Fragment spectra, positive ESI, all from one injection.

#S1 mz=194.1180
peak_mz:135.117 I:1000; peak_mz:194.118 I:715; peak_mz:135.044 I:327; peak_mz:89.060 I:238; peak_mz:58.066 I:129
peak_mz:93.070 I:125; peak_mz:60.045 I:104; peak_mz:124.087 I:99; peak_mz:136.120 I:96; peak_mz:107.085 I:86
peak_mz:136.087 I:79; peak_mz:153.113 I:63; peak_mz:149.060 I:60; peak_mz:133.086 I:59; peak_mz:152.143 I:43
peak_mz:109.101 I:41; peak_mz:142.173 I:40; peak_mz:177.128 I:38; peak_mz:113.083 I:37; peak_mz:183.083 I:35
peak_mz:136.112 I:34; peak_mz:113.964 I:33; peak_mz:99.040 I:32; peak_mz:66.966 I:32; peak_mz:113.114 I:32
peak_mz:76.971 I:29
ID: Tentative composition C11H16NO2+. Confidence 0.80. RT 6.9 min.
Structure candidates, most likely first: (3-carboxyphenyl)methyl-trimethylazanium, C[N+](C)(C)Cc1cccc(C(=O)O)c1 as [M]+: 0.30; (4-carboxyphenyl)methyl-trimethylazanium, C[N+](C)(C)Cc1ccc(C(=O)O)cc1 as [M]+: 0.17; 1,3-Benzodioxolylbutanamine, CCC(N)Cc1ccc2c(c1)OCO2 as [M+H]+: 0.07; none of these: 0.46
Peak assignments: m/z 58.066 C3H8N+ (C8H8O2 lost); m/z 60.045 C2H6NO+ (C9H10O lost); m/z 93.070 C7H9+ (C4H7NO2 lost); m/z 107.085 C8H11+ (C3H5NO2 lost); m/z 109.101 C8H13+ (C3H3NO2 lost); m/z 135.044 C8H7O2+ (C3H9N lost); m/z 135.117 C10H15+ (CHNO2 lost); m/z 149.060 C9H9O2+ (C2H7N lost); m/z 194.118 C11H16NO2+ (precursor)

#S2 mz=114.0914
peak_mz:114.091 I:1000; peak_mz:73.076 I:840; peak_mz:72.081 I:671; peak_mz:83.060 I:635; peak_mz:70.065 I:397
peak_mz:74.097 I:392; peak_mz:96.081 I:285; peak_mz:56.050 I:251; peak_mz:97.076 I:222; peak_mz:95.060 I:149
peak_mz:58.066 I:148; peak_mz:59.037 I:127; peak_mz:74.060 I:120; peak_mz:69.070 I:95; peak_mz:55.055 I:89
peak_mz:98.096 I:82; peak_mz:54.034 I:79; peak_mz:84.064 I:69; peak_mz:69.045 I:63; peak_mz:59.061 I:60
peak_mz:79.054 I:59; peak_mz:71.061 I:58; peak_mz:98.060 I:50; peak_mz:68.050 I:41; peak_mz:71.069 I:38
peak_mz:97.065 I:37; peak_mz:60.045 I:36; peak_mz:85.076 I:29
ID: Likely formula C6H11NO ([M+H]+, ion C6H12NO+). Confidence 0.77. RT 7.0 min.
Peak assignments: m/z 54.034 C3H4N+ (C3H8O lost); m/z 55.055 C4H7+ (C2H5NO lost); m/z 56.050 C3H6N+ (C3H6O lost); m/z 58.066 C3H8N+ (C3H4O lost); m/z 60.045 C2H6NO+ (C4H6 lost); m/z 68.050 C4H6N+ (C2H6O lost); m/z 69.070 C5H9+ (CH3NO lost); m/z 70.065 C4H8N+ (C2H4O lost); m/z 72.081 C4H10N+ (C2H2O lost); m/z 74.060 C3H8NO+ (C3H4 lost); m/z 79.054 C6H7+ (H2O + NH3 lost); m/z 96.081 C6H10N+ (H2O lost); m/z 98.060 C5H8NO+ (CH4 lost); m/z 114.091 C6H12NO+ (precursor)

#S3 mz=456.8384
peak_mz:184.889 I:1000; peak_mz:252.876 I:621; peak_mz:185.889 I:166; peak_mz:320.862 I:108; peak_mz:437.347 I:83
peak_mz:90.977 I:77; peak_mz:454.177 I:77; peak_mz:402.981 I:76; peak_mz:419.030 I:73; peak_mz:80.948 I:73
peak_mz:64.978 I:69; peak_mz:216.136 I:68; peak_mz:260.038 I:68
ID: Likely inorganic or metal-containing ion. Confidence 0.80. RT 7.0 min.

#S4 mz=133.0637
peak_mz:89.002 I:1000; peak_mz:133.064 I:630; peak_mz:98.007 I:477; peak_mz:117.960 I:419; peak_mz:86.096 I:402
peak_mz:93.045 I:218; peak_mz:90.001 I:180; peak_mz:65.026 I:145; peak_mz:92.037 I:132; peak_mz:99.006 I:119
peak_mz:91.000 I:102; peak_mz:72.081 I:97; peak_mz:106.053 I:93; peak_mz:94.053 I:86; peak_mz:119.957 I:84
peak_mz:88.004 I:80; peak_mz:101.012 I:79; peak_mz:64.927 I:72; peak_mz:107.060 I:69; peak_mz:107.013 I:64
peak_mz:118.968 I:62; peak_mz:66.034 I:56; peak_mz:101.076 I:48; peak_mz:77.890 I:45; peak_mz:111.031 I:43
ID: Small ions: 93.045 C5H5N2+, 86.096 C5H12N+, 72.081 C4H10N+, 66.034 C4H4N+. RT 7.0 min.

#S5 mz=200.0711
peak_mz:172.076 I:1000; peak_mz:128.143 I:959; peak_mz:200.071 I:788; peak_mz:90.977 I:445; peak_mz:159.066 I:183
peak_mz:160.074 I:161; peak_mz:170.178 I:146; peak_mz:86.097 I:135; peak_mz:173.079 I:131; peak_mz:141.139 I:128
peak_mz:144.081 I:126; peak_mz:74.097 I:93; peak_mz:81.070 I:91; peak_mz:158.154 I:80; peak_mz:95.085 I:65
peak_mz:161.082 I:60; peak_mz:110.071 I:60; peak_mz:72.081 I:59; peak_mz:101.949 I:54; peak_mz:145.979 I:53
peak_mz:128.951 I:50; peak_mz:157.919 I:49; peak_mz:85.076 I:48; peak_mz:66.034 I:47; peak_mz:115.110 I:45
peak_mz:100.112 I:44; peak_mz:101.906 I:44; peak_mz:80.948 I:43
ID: Losses from the precursor: CO to 172.076. Small ions: 159.066 C8H7N4+, 144.081 C10H10N+, 110.071 C5H8N3+. RT 7.0 min.

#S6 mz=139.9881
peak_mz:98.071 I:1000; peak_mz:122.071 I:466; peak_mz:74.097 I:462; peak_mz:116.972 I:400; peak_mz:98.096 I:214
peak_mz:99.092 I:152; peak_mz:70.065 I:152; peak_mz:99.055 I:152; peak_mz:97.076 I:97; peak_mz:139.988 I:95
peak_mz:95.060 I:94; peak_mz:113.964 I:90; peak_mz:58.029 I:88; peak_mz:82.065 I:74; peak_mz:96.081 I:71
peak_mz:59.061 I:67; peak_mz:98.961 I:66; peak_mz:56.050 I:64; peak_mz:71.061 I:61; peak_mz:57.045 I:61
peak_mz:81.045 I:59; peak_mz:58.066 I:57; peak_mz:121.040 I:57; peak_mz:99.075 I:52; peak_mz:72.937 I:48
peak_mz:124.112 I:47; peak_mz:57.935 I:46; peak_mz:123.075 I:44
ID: Unknown. RT 7.0 min.

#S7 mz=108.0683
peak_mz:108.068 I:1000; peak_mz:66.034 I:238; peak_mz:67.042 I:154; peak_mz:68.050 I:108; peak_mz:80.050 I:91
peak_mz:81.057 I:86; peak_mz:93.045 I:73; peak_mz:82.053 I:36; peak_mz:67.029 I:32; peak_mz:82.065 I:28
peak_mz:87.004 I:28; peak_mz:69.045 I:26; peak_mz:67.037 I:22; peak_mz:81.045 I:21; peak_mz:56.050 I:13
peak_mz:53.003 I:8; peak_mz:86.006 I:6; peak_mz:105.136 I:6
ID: Losses from the precursor: HCN to 81.057. Small ions: 93.045 C5H5N2+, 81.045 C4H5N2+, 80.050 C5H6N+, 69.045 C3H5N2+, 68.050 C4H6N+, 67.029 C3H3N2+, 66.034 C4H4N+. RT 7.0 min.

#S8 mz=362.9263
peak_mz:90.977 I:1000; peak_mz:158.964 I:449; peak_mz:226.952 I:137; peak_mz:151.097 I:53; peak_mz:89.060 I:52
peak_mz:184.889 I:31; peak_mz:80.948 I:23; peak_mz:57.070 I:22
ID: Likely salt cluster ion: C5H5O10Na6+. Confidence 0.94. RT 7.0 min.

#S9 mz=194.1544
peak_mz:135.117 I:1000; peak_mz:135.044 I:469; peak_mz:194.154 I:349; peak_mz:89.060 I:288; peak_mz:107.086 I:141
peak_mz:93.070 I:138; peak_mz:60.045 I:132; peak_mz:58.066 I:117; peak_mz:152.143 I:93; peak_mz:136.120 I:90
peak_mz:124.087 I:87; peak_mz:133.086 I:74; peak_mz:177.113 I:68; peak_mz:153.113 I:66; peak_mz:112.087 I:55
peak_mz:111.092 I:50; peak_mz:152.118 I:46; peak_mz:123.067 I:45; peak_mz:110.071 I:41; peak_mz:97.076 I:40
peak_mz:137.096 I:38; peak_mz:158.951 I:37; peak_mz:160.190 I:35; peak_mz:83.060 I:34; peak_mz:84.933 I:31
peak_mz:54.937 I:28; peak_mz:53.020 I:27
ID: Tentative composition C12H20NO+. The call may need more than this one scan. Confidence 0.71. RT 7.1 min.
Peak assignments: m/z 58.066 C3H8N+ (C9H12O lost); m/z 60.045 C2H6NO+ (C10H14 lost); m/z 93.070 C7H9+ (C5H11NO lost); m/z 107.086 C8H11+ (C4H9NO lost); m/z 135.117 C10H15+ (C2H5NO lost); m/z 152.143 C10H18N+ (C2H2O lost); m/z 194.154 C12H20NO+ (precursor)

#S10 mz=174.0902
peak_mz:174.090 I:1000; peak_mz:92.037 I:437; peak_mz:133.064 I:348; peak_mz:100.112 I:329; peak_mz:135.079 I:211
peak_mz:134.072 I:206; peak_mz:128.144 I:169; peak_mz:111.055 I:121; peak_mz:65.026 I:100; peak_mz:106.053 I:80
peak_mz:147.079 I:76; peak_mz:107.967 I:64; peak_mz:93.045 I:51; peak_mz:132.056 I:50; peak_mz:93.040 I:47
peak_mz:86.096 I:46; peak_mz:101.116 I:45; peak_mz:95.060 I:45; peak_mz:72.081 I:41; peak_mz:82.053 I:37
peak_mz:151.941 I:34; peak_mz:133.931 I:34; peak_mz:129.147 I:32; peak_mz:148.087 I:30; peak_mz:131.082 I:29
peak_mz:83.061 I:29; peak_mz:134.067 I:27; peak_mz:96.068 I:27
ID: Losses from the precursor: HCN to 147.079. Small ions: 134.072 C7H8N3+, 132.056 C7H6N3+, 100.112 C6H14N+, 86.096 C5H12N+, 72.081 C4H10N+. RT 7.1 min.

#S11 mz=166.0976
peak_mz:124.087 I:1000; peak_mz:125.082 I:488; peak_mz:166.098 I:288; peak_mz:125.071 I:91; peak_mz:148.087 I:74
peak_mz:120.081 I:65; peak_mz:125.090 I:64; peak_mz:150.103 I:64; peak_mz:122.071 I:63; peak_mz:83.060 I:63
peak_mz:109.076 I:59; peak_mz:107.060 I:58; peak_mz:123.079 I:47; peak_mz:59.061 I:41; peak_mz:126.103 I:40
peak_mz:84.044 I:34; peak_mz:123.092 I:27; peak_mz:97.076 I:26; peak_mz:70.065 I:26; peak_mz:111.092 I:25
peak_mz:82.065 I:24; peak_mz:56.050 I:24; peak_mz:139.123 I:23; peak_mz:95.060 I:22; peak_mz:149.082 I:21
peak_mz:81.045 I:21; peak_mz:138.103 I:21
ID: Likely formula C8H11N3O ([M+H]+, ion C8H12N3O+). Confidence 0.89. RT 7.1 min.
Structure candidates for C8H11N3O [M+H]+, most likely first: N-(2,5-dimethylpyrimidin-4-yl)acetamide, CC(=O)Nc1nc(C)ncc1C (in silico): 0.09; CC(=O)Nc1cnc(C)nc1C (in silico): 0.04; CC(=O)Nc1nc(C)cnc1C (in silico): 0.04; none of these: 0.83
Peak assignments: m/z 59.061 C2H7N2+ (C6H5NO lost); m/z 83.060 C4H7N2+ (C4H5NO lost); m/z 107.060 C6H7N2+ (C2H5NO lost); m/z 109.076 C6H9N2+ (C2H3NO lost); m/z 122.071 C6H8N3+ (C2H4O lost); m/z 124.087 C6H10N3+ (C2H2O lost); m/z 125.071 C6H9N2O+ (C2H3N lost); m/z 148.087 C8H10N3+ (H2O lost); m/z 166.098 C8H12N3O+ (precursor)

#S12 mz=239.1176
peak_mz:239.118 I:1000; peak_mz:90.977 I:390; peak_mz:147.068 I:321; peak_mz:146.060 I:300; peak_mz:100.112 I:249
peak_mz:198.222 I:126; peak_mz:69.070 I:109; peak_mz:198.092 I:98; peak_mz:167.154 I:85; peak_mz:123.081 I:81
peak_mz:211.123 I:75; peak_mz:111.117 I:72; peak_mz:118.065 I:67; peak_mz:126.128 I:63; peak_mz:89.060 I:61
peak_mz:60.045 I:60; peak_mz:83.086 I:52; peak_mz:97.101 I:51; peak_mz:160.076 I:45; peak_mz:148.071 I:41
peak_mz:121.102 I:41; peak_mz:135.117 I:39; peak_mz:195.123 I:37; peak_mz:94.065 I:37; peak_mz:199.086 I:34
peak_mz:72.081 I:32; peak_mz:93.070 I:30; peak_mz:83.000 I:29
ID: Tentative composition C15H15N2O+. The call may need more than this one scan. RT 7.1 min.

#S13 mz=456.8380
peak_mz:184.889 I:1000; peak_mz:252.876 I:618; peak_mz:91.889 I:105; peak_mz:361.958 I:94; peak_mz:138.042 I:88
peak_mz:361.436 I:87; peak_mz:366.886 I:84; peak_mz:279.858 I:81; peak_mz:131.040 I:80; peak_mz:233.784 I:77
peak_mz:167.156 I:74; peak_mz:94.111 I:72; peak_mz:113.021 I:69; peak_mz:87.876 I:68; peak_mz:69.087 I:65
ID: Likely inorganic or metal-containing ion. Confidence 0.65. RT 7.1 min.

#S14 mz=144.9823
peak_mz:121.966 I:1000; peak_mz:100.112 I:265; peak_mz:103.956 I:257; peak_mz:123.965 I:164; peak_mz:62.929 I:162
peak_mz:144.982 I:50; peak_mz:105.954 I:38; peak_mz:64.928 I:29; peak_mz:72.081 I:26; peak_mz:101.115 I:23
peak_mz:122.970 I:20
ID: Likely inorganic or metal-containing ion. Confidence 0.80. RT 7.2 min.

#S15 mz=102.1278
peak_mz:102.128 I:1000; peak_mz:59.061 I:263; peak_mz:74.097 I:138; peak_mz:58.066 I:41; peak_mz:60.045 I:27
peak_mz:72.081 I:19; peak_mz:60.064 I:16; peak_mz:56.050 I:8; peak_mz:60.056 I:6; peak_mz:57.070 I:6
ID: Ion formula C6H16N+; adduct and structure open. RT 7.2 min.

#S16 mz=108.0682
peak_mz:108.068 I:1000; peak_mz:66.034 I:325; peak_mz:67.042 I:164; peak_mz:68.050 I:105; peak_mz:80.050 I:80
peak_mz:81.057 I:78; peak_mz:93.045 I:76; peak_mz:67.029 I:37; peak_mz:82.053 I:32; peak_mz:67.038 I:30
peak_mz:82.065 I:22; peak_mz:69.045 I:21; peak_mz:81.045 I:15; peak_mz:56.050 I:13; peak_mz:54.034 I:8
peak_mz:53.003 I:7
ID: Losses from the precursor: HCN to 81.057. Small ions: 93.045 C5H5N2+, 80.050 C5H6N+, 69.045 C3H5N2+, 68.050 C4H6N+, 67.029 C3H3N2+, 66.034 C4H4N+. RT 7.2 min.

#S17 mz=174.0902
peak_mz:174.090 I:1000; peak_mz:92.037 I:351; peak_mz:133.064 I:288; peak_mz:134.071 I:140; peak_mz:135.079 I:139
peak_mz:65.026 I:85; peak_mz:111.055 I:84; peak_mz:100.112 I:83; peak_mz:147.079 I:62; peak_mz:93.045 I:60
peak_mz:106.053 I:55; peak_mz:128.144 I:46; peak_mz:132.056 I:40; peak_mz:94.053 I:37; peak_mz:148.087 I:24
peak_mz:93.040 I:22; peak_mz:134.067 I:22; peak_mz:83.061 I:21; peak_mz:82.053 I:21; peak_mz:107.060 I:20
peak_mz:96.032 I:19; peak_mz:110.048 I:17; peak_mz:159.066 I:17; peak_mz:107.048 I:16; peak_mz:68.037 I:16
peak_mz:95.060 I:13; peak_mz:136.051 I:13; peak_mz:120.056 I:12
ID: Losses from the precursor: HCN to 147.079. Small ions: 134.071 C7H8N3+, 132.056 C7H6N3+, 107.060 C6H7N2+, 100.112 C6H14N+. RT 7.2 min.

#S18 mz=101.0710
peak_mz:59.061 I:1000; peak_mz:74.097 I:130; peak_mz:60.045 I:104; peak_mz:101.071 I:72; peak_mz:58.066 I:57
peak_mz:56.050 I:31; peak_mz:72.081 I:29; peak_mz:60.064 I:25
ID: Likely formula C4H8N2O ([M+H]+, ion C4H9N2O+). Confidence 0.80. RT 7.3 min.
Peak assignments: m/z 58.066 C3H8N+ (HNCO lost); m/z 59.061 C2H7N2+ (C2H2O lost); m/z 60.045 C2H6NO+ (C2H3N lost); m/z 101.071 C4H9N2O+ (precursor)

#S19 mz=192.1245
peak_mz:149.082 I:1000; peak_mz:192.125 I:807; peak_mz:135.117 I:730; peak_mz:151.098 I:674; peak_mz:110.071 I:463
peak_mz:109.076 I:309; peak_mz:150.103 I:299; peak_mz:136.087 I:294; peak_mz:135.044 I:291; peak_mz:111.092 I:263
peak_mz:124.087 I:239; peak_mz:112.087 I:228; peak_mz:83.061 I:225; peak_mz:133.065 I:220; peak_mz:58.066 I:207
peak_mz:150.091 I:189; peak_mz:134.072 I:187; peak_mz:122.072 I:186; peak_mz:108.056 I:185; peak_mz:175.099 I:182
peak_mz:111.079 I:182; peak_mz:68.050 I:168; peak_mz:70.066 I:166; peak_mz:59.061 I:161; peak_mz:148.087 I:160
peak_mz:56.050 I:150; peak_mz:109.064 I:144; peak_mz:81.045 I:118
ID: Tentative composition C9H14N5+. Confidence 0.88. RT 7.3 min.
Peak assignments: m/z 56.050 C3H6N+ (C6H8N4 lost); m/z 58.066 C3H8N+ (C6H6N4 lost); m/z 59.061 C2H7N2+ (C7H7N3 lost); m/z 68.050 C4H6N+ (C5H8N4 lost); m/z 70.066 C4H8N+ (C5H6N4 lost); m/z 81.045 C4H5N2+ (C5H9N3 lost); m/z 83.061 C4H7N2+ (C5H7N3 lost); m/z 108.056 C5H6N3+ (C4H8N2 lost); m/z 109.064 C5H7N3+•; m/z 109.076 C6H9N2+ (C3H5N3 lost); m/z 110.071 C5H8N3+ (C4H6N2 lost); m/z 111.092 C6H11N2+ (C3H3N3 lost); m/z 112.087 C5H10N3+ (C4H4N2 lost); m/z 122.072 C6H8N3+ (C3H6N2 lost); m/z 124.087 C6H10N3+ (C3H4N2 lost); m/z 134.072 C7H8N3+ (C2H6N2 lost); m/z 136.087 C7H10N3+ (C2H4N2 lost); m/z 148.087 C8H10N3+ (CH4N2 lost); m/z 149.082 C7H9N4+ (C2H5N lost); m/z 150.091 C7H10N4+•; m/z 150.103 C8H12N3+ (CH2N2 lost); m/z 151.098 C7H11N4+ (C2H3N lost); m/z 175.099 C9H11N4+ (NH3 lost); m/z 192.125 C9H14N5+ (precursor)

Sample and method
Sample origin: Homo sapiens
Acquired on: Q Exactive
Study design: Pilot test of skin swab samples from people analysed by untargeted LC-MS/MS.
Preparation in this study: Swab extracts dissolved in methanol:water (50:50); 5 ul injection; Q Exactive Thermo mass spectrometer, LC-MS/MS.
Sample metadata: material: skin swab; extract: methanol:water (50:50); method: Q Exactive, LC-MS/MS
Project: CMI Loreal pilot swab samples test
Keywords: skin
